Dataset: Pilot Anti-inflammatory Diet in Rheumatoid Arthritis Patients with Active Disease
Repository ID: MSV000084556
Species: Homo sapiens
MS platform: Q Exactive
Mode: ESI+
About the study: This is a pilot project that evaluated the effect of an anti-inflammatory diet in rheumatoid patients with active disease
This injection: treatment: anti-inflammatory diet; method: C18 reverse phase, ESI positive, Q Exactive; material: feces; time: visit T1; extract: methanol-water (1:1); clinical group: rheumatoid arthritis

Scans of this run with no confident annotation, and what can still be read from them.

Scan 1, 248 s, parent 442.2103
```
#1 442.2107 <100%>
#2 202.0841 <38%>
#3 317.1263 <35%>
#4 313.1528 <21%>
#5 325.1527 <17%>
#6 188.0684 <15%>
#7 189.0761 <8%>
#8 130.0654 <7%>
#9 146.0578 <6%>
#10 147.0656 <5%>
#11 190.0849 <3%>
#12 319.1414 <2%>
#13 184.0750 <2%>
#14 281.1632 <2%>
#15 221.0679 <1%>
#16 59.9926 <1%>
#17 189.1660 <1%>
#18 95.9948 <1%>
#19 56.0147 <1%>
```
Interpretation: C25H29N3NaO3+; most likely C25H29N3O3 as [M+Na]+. No structure assigned.

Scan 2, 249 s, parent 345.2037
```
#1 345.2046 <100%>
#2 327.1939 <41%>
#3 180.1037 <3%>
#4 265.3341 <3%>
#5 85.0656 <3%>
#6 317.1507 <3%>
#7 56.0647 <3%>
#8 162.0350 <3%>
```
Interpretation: Formula candidates: C16H29N2O6+ 0.13. Neutral losses: H2O to 327.1939. By mass alone: 85.0656 C5H9O+.

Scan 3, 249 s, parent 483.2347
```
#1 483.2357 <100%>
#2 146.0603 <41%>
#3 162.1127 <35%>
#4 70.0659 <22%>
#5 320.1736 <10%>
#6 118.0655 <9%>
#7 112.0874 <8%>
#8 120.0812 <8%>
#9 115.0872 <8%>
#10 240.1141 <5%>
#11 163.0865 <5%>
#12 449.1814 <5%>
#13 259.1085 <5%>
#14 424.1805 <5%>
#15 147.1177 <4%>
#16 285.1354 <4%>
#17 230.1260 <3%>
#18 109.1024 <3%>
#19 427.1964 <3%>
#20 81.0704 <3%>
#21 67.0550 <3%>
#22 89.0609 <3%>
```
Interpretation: Tentative composition C27H32N4NaO3+. Another ion of the same compound would help confirm this.

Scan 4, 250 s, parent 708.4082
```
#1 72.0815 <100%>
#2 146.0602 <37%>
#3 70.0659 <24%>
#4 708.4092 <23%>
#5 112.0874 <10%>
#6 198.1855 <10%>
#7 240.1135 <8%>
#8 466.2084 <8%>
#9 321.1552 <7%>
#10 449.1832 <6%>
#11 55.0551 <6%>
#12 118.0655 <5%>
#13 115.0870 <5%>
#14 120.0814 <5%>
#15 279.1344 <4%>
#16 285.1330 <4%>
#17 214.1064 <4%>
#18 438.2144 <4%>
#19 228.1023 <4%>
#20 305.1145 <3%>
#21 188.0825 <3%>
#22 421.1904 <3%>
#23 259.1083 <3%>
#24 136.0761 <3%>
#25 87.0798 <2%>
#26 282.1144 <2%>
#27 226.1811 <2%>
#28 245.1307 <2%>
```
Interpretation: By mass alone: 118.0655 C8H8N+, 72.0815 C4H10N+, 70.0659 C4H8N+, 55.0551 C4H7+.

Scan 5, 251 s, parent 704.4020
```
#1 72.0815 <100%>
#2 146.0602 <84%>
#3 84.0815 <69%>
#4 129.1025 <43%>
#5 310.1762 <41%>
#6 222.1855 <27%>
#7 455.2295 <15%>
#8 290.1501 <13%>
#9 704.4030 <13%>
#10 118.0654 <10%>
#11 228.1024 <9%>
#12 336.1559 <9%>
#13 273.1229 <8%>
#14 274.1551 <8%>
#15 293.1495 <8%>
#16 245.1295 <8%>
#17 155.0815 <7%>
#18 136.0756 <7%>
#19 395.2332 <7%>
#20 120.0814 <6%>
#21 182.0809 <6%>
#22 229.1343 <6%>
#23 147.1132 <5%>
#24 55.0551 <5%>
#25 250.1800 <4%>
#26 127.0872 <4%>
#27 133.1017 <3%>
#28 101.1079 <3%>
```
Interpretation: Assigned ions: 310.1762 C15H24N3O4+, 222.1855 C14H24NO+, 146.0602 C9H8NO+, 129.1025 C6H13N2O+, 84.0815 C5H10N+, 72.0815 C4H10N+. Tentative composition C39H54N5O7+.

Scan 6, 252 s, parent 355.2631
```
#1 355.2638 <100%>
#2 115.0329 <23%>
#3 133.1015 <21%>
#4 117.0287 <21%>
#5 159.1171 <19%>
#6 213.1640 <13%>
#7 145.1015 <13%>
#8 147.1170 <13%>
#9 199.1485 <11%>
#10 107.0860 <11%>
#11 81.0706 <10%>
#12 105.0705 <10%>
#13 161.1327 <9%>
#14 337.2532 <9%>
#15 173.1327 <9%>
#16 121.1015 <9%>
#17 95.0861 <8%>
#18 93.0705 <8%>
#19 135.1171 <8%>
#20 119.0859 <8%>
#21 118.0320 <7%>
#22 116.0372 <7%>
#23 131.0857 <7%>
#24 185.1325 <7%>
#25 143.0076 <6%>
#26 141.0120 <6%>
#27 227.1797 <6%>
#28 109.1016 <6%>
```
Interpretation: Composition C24H35O2+; not identified further.
Structure candidates for C24H38O4 [M+H-2H2O]+, most likely first: Apocholic acid, CC(CCC(=O)O)C1CCC2=C3CCC4CC(O)CCC4(C)C3CC(O)C21C, p=11%; CC(CCC(=O)O)C1CCC2C3C(O)CC4CCC=CC4(C)C3CC(O)C12C, p=6%; none of these, p=83%

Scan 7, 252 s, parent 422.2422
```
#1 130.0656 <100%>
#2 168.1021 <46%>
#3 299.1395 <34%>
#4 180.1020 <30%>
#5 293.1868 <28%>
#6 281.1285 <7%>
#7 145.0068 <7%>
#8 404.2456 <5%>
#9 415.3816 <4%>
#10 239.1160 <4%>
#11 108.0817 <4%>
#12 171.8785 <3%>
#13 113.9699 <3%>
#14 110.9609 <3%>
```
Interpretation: Fragments: 299.1395 C17H19N2O3+, 168.1021 C9H14NO2+, 130.0656 C9H8N+. C25H32N3O3+; most likely C25H31N3O3 as [M+H]+. No structure assigned.

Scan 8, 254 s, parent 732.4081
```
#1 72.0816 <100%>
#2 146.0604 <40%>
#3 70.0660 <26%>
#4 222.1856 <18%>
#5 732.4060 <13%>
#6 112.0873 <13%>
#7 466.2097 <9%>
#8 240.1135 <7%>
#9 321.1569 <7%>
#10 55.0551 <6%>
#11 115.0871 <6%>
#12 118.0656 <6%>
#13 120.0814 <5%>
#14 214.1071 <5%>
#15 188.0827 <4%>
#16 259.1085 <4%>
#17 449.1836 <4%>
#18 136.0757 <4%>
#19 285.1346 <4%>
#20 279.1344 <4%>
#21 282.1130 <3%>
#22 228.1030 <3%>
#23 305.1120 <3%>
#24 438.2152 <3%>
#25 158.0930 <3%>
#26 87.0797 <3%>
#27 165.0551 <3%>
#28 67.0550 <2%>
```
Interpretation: Formula candidates: C38H58N3O11+ 0.08. By mass alone: 115.0871 C5H11N2O+, 112.0873 C5H10N3+, 72.0816 C4H10N+, 70.0660 C4H8N+, 55.0551 C4H7+.
